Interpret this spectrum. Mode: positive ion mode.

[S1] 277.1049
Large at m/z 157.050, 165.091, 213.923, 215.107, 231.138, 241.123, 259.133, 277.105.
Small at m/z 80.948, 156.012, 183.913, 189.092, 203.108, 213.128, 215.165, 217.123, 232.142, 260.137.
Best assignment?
Composition C13H18NaO5+; not identified further. This ion alone may not settle the call. Much of the strong signal is not assigned to this ion. Retention time: 220 s.

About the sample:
Species: Homo sapiens
Mass spectrometer: Q Exactive
Study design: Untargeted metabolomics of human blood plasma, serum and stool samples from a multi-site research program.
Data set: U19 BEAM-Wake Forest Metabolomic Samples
Keywords: Serum, Plasma, Fecal
